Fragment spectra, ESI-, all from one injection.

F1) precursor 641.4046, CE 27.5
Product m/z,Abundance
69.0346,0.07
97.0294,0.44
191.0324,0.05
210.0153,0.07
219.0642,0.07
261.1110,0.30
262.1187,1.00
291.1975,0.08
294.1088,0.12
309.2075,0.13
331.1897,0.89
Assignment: Low-mass fragments fit 97.0294 C5H5O2-, 69.0346 C4H5O-. No formula scored well. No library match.

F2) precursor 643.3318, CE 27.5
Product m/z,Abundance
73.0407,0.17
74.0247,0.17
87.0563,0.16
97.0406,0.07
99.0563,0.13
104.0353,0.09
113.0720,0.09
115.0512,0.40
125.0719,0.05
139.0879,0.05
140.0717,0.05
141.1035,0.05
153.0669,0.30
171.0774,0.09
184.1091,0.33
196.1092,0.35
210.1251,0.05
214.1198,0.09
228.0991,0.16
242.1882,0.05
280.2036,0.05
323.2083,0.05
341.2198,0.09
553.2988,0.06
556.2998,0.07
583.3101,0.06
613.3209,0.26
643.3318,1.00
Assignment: Mass differences fit CH2O to 613.3209, C2H4O2 to 583.3101. Low-mass fragments fit 171.0774 C7H11N2O3-, 153.0669 C7H9N2O2-, 141.1035 C7H13N2O-, 140.0717 C7H10NO2-, 139.0879 C7H11N2O-, 125.0719 C6H9N2O-, 115.0512 C4H7N2O2-, 113.0720 C5H9N2O-, 104.0353 C3H6NO3-, 99.0563 C4H7N2O-, 97.0406 C4H5N2O-, 87.0563 C3H7N2O-, 74.0247 C2H4NO2-, 73.0407 C2H5N2O-. Possible markers: 74.0247 (glycinate). Formula candidates: C37H47N4O4S- 0.19. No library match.

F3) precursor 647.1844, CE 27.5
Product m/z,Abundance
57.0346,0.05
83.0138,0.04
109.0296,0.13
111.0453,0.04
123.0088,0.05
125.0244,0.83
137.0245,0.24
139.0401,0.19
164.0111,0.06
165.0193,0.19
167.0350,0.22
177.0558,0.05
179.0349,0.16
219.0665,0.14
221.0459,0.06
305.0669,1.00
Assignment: Formula candidates: C27H35O18- 0.53. Top candidate: [M-H]- of C27H36O18. Assuming C27H35O18-: fragment formulas: 305.0669 C15H13O7-, 221.0459 C11H9O5-, 219.0665 C12H11O4-, 179.0349 C9H7O4-, 177.0558 C10H9O3-, 167.0350 C8H7O4-, 165.0193 C8H5O4-, 139.0401 C7H7O3-, 137.0245 C7H5O3-, 125.0244 C6H5O3-, 111.0453 C6H7O2-, 109.0296 C6H5O2-, 83.0138 C4H3O2-, 57.0346 C3H5O-. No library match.

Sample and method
Organism listed for the study: Manihot esculenta
Instrument: Q Exactive
Study: Reference metabolome of Manihot esculenta, several tissues, redundant spectra removed
